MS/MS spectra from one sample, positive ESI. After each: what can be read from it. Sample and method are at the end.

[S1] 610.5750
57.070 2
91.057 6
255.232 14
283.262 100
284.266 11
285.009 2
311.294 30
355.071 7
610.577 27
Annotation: Composition C38H76NO4+; not identified further. Elutes at 546 s.
Candidates for C38H76NO4 [M]+, with the chance of each: 0.30 bis(2-hexadecanoyloxyethyl)-dimethylazanium, CCCCCCCCCCCCCCCC(=O)OCC[N+](C)(C)CCOC(=O)CCCCCCCCCCCCCCC | 0.70 other
Annotated peaks: 255.232 = C16H31O2+ | 283.262 = C18H35O2+ | 311.294 = C20H39O2+ | 610.577 = C38H76NO4+ (precursor)

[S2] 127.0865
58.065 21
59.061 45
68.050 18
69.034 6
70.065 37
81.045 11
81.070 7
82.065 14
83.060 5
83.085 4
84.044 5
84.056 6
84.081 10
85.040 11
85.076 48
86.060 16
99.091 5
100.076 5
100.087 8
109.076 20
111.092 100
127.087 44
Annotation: Composition C6H11N2O+; not identified further. Elutes at 557 s.
Annotated peaks: 58.065 = C3H8N+ (C3H3NO lost) | 59.061 = C2H7N2+ (C4H4O lost) | 68.050 = C4H6N+ (C2H5NO lost) | 69.034 = C4H5O+ (C2H6N2 lost) | 70.065 = C4H8N+ (C2H3NO lost) | 81.045 = C4H5N2+ (C2H6O lost) | 82.065 = C5H8N+ (CH3NO lost) | 83.060 = C4H7N2+ (C2H4O lost) | 84.044 = C4H6NO+ (C2H5N lost) | 84.081 = C5H10N+ (HNCO lost) | 85.040 = C3H5N2O+ (C3H6 lost) | 85.076 = C4H9N2+ (C2H2O lost) | 86.060 = C4H8NO+ (C2H3N lost) | 99.091 = C5H11N2+ (CO lost) | 100.076 = C5H10NO+ (HCN lost) | 109.076 = C6H9N2+ (H2O lost) | 127.087 = C6H11N2O+ (precursor)

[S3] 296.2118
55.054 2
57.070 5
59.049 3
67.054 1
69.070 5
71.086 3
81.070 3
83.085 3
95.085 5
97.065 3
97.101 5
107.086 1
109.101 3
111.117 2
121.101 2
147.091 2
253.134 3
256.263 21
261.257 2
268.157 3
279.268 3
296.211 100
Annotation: Small ions: 147.091 C9H11N2+, 121.101 C9H13+, 111.117 C8H15+, 109.101 C8H13+, 107.086 C8H11+, 97.101 C7H13+, 95.085 C7H11+, 83.085 C6H11+, 81.070 C6H9+, 71.086 C5H11+, 69.070 C5H9+, 67.054 C5H7+, 59.049 C3H7O+, 57.070 C4H9+, 55.054 C4H7+. Elutes at 560 s.

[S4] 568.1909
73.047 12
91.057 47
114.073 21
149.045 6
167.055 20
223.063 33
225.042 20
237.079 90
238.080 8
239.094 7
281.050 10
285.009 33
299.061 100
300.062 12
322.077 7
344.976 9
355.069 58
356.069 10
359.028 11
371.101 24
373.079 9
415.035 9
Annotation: Reads as siloxane background ion. Elutes at 559 s.

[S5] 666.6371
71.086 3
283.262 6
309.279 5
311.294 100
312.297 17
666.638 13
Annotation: Best ion formula, uncertain: C42H84NO4+. Elutes at 563 s.
Candidates for C42H84NO4 [M]+, with the chance of each: 0.30 dimethylbis[2-(octadecanoyloxy)ethyl]azanium, CCCCCCCCCCCCCCCCCC(=O)OCC[N+](C)(C)CCOC(=O)CCCCCCCCCCCCCCCCC | 0.70 other
Annotated peaks: 283.262 = C18H35O2+ | 309.279 = C20H37O2+ | 311.294 = C20H39O2+ | 666.638 = C42H84NO4+ (precursor)

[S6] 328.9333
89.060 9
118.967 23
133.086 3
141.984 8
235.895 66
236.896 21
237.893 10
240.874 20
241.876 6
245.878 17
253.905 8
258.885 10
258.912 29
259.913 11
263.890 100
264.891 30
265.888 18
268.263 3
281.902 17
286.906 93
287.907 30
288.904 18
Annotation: Reads as inorganic or metal-containing ion. Elutes at 553 s.

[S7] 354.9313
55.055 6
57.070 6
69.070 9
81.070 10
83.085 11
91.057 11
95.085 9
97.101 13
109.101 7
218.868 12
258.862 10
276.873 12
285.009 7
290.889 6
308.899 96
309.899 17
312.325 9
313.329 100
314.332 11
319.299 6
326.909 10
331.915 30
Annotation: Reads as inorganic or metal-containing ion. A better scan would help confirm this. Elutes at 560 s.

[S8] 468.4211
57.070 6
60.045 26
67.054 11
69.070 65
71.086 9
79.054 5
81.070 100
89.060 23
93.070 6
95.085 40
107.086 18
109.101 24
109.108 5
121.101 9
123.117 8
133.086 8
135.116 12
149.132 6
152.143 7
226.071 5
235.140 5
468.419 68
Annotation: Best ion formula, uncertain: C32H54NO+. Elutes at 539 s.
Annotated peaks: 57.070 = C4H9+ | 60.045 = C2H6NO+ | 67.054 = C5H7+ | 69.070 = C5H9+ | 71.086 = C5H11+ | 79.054 = C6H7+ | 81.070 = C6H9+ | 93.070 = C7H9+ | 95.085 = C7H11+ | 107.086 = C8H11+ | 109.101 = C8H13+ | 121.101 = C9H13+ | 123.117 = C9H15+ | 135.116 = C10H15+ | 149.132 = C11H17+ | 152.143 = C10H18N+ | 468.419 = C32H54NO+ (precursor)

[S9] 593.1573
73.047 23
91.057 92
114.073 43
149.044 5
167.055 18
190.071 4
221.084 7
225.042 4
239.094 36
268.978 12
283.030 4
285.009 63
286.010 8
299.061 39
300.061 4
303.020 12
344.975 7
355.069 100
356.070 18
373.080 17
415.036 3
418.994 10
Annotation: Reads as siloxane background ion. Elutes at 542 s.

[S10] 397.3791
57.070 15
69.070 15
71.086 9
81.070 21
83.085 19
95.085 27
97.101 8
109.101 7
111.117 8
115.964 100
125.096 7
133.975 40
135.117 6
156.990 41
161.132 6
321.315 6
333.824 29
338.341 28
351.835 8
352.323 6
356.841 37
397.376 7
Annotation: Small ions: 161.132 C12H17+, 135.117 C10H15+, 125.096 C8H13O+, 111.117 C8H15+, 109.101 C8H13+, 97.101 C7H13+, 95.085 C7H11+, 83.085 C6H11+, 81.070 C6H9+, 71.086 C5H11+, 69.070 C5H9+, 57.070 C4H9+. Elutes at 554 s.

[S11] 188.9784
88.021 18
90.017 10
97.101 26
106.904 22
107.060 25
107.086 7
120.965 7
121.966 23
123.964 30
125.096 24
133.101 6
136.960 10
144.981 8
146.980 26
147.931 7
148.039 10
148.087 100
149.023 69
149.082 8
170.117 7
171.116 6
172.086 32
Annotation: Reads as inorganic or metal-containing ion. A better scan would help confirm this. Elutes at 540 s.

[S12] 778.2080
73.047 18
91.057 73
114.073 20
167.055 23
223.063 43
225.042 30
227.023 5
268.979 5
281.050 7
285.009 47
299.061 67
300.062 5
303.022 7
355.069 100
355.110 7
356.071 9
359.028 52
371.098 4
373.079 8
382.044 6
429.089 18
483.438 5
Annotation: Reads as siloxane background ion. Elutes at 558 s.

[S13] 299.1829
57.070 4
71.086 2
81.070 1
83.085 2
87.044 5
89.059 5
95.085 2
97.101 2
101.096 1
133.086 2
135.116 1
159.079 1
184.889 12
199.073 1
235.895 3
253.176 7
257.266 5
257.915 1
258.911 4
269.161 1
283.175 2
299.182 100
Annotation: Best ion formula, uncertain: C14H28NaO5+. Another ion of the same compound would help confirm this. Elutes at 560 s.
Annotated peaks: 57.070 = C4H9+ | 71.086 = C5H11+ | 81.070 = C6H9+ | 83.085 = C6H11+ | 87.044 = C4H7O2+ | 89.059 = C4H9O2+ | 95.085 = C7H11+ | 97.101 = C7H13+ | 101.096 = C6H13O+ (C8H15NaO4 lost) | 133.086 = C6H13O3+ (C8H15NaO2 lost) | 135.116 = C10H15+ (C4H13NaO5 lost) | 253.176 = C13H26NaO3+ (CH2O2 lost) | 299.182 = C14H28NaO5+ (precursor)

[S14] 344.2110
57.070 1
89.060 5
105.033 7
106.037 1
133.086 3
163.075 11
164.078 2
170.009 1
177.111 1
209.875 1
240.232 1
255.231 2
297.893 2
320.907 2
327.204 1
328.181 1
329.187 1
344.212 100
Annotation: Small ions: 133.086 C6H13O3+, 89.060 C4H9O2+, 57.070 C4H9+. Elutes at 551 s.

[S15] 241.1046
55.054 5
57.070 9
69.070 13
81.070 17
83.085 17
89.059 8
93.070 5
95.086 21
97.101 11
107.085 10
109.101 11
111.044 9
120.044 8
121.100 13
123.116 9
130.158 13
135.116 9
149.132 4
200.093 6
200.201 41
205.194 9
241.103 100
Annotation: Best ion formula, uncertain: C10H18NaO5+. Elutes at 566 s.
Annotated peaks: 55.054 = C4H7+ (C6H11NaO5 lost) | 57.070 = C4H9+ (C6H9NaO5 lost) | 69.070 = C5H9+ (C5H9NaO5 lost) | 81.070 = C6H9+ (C4H9NaO5 lost) | 83.085 = C6H11+ (C4H7NaO5 lost) | 89.059 = C4H9O2+ (C6H9NaO3 lost) | 93.070 = C7H9+ (C3H9NaO5 lost) | 95.086 = C7H11+ (C3H7NaO5 lost) | 97.101 = C7H13+ (C3H5NaO5 lost) | 107.085 = C8H11+ (C2H7NaO5 lost) | 109.101 = C8H13+ (C2H5NaO5 lost) | 111.044 = C6H7O2+ (C4H11NaO3 lost) | 121.100 = C9H13+ (CH5NaO5 lost) | 123.116 = C9H15+ (CH3NaO5 lost) | 241.103 = C10H18NaO5+ (precursor)

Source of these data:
Mass spectrometer: Q Exactive
Sample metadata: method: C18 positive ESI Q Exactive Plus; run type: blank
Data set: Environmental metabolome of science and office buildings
Tags: built environment
Repository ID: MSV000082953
